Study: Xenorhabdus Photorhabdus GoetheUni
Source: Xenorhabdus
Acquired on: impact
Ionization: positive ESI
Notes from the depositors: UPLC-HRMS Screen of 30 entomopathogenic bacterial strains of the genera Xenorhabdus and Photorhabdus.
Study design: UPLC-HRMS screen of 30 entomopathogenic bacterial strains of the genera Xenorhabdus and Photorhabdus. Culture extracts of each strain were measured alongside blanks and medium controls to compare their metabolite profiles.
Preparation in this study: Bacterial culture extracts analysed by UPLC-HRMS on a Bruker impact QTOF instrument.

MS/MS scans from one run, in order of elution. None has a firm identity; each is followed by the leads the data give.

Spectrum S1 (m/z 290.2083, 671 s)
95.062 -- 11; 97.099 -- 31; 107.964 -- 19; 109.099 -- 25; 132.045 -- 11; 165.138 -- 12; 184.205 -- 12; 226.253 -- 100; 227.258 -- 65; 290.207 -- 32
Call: Fragments with one fitting formula: 97.099 C7H13+.

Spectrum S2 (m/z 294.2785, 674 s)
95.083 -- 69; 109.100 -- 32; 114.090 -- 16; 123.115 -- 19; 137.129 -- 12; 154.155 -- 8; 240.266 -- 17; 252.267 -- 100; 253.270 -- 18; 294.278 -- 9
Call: Candidate ion formulas, none certain: C19H36NO+ (73% of fragment height). Top candidate: [M+H]+ of C19H35NO. If C19H36NO+: assigned ions: 252.267 C17H34N+, 240.266 C16H34N+, 123.115 C9H15+, 114.090 C6H12NO+, 109.100 C8H13+, 95.083 C7H11+. Neutral losses: C2H2O to 252.267.

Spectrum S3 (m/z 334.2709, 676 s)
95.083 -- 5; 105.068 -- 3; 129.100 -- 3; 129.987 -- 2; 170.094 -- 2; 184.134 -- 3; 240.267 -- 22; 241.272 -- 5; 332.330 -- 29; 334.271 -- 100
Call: Best ion formula, uncertain: C19H37NNaO2+. Another ion of the same compound would help confirm this.
